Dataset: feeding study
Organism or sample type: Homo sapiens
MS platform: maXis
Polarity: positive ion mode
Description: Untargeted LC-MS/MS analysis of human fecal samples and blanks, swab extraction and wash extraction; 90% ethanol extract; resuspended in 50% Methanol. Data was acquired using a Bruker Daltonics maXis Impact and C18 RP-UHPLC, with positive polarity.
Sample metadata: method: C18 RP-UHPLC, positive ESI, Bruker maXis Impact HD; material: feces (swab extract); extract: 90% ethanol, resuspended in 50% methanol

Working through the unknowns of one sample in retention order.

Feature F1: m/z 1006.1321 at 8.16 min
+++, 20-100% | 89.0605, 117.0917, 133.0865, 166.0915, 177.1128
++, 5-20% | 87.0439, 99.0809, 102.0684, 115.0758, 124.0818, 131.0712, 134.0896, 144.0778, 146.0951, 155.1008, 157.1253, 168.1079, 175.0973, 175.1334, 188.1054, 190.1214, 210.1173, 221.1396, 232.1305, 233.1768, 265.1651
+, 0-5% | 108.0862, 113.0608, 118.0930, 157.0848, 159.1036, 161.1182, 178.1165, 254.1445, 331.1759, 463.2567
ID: Fragments with one fitting formula: 133.0865 C6H13O3+, 117.0917 C6H13O2+, 89.0605 C4H9O2+, 87.0439 C4H7O2+. Often a marker: 133.0865 (polyethylene glycol unit), 89.0605 (polyethylene glycol unit); isomers are possible. No confident formula. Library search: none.

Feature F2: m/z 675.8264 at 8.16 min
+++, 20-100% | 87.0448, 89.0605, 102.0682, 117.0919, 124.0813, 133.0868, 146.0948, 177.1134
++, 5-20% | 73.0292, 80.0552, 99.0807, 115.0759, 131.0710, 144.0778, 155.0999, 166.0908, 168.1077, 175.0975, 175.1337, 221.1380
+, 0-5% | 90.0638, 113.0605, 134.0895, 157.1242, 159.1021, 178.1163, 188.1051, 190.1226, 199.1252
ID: Fragments with one fitting formula: 117.0919 C6H13O2+, 115.0759 C6H11O2+, 89.0605 C4H9O2+, 87.0448 C4H7O2+, 73.0292 C3H5O2+. Often a marker: 89.0605 (polyethylene glycol unit); isomers are possible. No confident formula. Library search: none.

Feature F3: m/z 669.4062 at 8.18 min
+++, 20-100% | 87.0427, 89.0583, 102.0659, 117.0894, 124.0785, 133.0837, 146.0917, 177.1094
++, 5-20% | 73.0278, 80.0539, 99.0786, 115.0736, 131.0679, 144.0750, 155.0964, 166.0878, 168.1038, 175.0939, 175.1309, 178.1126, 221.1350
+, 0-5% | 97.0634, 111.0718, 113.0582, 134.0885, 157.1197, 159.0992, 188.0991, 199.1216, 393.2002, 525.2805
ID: Fragments with one fitting formula: 146.0917 C5H12N3O2+, 73.0278 C3H5O2+. No confident formula. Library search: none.

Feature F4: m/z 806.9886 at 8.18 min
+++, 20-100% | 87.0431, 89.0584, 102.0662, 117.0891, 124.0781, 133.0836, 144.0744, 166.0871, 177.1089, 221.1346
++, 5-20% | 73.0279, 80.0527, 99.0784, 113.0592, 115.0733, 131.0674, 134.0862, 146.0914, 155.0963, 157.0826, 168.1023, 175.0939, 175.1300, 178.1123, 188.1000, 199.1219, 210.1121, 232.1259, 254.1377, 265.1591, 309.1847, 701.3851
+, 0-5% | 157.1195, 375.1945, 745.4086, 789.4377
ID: Fragments with one fitting formula: 146.0914 C5H12N3O2+, 89.0584 C4H9O2+, 87.0431 C4H7O2+, 73.0279 C3H5O2+. Often a marker: 89.0584 (polyethylene glycol unit); isomers are possible. No confident formula. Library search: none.

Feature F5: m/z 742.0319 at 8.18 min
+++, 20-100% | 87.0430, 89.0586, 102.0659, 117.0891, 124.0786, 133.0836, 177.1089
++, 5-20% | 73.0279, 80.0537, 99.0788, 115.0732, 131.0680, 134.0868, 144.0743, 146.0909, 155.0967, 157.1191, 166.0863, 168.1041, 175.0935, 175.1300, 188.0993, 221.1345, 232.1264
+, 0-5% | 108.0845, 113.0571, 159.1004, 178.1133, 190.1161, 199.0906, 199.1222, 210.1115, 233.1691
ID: Fragments with one fitting formula: 89.0586 C4H9O2+, 87.0430 C4H7O2+, 73.0279 C3H5O2+. Often a marker: 89.0586 (polyethylene glycol unit); isomers are possible. No confident formula. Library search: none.

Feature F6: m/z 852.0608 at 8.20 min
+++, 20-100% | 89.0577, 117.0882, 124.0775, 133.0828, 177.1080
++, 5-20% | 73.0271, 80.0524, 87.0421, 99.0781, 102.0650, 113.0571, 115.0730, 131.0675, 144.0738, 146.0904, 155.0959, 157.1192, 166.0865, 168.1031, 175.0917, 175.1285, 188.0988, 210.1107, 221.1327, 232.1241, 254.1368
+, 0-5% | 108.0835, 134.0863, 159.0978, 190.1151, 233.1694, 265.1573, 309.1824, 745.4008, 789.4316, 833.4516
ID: Fragments with one fitting formula: 168.1031 C9H14NO2+, 102.0650 C3H8N3O+, 73.0271 C3H5O2+. No confident formula. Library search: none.

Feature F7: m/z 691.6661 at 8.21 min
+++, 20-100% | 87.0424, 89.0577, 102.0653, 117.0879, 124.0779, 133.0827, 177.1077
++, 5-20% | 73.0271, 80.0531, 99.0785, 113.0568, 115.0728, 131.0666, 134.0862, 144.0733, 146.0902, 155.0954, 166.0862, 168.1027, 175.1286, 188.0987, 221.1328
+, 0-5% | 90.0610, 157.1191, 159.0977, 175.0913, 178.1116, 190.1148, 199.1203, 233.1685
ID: Fragments with one fitting formula: 102.0653 C3H8N3O+, 73.0271 C3H5O2+. No confident formula. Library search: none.

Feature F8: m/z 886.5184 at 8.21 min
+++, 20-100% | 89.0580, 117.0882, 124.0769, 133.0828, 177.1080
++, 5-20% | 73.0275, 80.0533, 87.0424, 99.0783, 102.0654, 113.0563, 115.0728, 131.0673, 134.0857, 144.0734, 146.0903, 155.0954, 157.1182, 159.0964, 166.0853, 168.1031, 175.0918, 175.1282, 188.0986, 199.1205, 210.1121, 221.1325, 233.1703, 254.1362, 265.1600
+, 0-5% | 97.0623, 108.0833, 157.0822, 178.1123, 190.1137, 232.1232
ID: Fragments with one fitting formula: 168.1031 C9H14NO2+, 102.0654 C3H8N3O+, 73.0275 C3H5O2+. No confident formula. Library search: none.

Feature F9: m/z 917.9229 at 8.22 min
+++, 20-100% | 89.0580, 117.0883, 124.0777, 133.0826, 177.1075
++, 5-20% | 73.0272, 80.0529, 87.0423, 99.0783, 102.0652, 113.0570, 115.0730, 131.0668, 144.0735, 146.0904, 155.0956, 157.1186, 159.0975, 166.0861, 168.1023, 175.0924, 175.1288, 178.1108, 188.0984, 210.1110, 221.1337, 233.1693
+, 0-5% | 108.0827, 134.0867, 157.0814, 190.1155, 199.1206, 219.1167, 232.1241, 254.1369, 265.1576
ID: Fragments with one fitting formula: 102.0652 C3H8N3O+, 73.0272 C3H5O2+. No confident formula. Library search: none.

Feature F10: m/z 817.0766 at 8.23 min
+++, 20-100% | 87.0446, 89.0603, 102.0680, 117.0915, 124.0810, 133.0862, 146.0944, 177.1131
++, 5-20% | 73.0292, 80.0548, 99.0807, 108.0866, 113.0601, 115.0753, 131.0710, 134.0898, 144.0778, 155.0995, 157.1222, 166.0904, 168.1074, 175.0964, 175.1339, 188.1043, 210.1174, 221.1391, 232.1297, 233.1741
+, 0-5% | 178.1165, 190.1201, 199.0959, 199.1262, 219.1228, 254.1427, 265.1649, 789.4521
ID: Fragments with one fitting formula: 89.0603 C4H9O2+, 87.0446 C4H7O2+, 73.0292 C3H5O2+. Often a marker: 89.0603 (polyethylene glycol unit); isomers are possible. No confident formula. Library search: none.

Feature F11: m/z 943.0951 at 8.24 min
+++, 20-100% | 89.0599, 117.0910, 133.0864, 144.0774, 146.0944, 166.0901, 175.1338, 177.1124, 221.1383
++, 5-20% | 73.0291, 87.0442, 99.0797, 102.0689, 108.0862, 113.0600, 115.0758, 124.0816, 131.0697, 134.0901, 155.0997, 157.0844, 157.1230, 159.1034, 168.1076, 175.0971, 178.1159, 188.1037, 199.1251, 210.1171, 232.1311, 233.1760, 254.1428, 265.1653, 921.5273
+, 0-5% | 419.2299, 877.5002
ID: Fragments with one fitting formula: 157.1230 C9H17O2+, 89.0599 C4H9O2+, 87.0442 C4H7O2+, 73.0291 C3H5O2+. Often a marker: 89.0599 (polyethylene glycol unit); isomers are possible. No confident formula. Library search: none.

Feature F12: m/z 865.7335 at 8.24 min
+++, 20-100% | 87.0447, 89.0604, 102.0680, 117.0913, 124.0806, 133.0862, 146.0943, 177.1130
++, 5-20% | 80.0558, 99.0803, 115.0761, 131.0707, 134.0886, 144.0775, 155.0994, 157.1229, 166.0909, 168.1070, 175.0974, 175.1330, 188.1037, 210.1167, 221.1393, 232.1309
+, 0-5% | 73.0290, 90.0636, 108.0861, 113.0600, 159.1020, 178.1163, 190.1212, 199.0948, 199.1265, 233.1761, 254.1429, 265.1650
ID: Fragments with one fitting formula: 157.1229 C9H17O2+, 115.0761 C6H11O2+, 89.0604 C4H9O2+, 87.0447 C4H7O2+. Often a marker: 89.0604 (polyethylene glycol unit); isomers are possible. No confident formula. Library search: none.

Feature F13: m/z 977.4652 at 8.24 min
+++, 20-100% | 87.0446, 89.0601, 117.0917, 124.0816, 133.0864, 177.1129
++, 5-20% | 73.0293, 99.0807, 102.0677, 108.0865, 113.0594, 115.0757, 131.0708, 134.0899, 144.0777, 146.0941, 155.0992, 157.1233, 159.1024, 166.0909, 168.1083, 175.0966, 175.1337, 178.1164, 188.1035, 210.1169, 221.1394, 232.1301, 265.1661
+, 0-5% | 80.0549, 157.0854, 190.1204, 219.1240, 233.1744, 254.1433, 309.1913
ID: Fragments with one fitting formula: 157.1233 C9H17O2+, 133.0864 C6H13O3+, 131.0708 C6H11O3+, 117.0917 C6H13O2+, 89.0601 C4H9O2+, 87.0446 C4H7O2+, 73.0293 C3H5O2+. Often a marker: 133.0864 (polyethylene glycol unit), 89.0601 (polyethylene glycol unit); isomers are possible. No confident formula. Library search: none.

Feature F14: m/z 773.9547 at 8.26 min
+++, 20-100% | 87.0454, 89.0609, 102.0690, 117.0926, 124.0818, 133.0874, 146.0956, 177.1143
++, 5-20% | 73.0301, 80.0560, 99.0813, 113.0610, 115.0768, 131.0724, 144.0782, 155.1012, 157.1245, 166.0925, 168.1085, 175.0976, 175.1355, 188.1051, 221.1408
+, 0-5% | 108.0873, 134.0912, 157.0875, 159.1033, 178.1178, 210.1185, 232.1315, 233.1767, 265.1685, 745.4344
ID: Fragments with one fitting formula: 99.0813 C6H11O+, 89.0609 C4H9O2+. Often a marker: 89.0609 (polyethylene glycol unit); isomers are possible. No confident formula. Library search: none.

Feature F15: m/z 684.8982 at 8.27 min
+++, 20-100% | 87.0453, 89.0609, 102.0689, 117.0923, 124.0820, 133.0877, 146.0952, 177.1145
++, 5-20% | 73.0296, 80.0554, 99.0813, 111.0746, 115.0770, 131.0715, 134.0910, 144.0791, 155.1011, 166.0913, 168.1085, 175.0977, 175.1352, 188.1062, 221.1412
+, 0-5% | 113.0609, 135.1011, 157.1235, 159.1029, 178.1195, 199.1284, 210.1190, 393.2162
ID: Fragments with one fitting formula: 99.0813 C6H11O+, 89.0609 C4H9O2+, 73.0296 C3H5O2+. Often a marker: 89.0609 (polyethylene glycol unit); isomers are possible. No confident formula. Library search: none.

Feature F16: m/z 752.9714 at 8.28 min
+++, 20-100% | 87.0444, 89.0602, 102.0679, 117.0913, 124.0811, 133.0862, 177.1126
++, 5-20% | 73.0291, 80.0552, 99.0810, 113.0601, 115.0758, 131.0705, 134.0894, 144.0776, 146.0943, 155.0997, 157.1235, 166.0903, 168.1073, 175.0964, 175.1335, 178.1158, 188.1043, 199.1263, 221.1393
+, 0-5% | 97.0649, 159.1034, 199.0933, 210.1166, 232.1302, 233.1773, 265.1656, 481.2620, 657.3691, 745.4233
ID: Fragments with one fitting formula: 89.0602 C4H9O2+, 87.0444 C4H7O2+, 73.0291 C3H5O2+. Often a marker: 89.0602 (polyethylene glycol unit); isomers are possible. No confident formula. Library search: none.
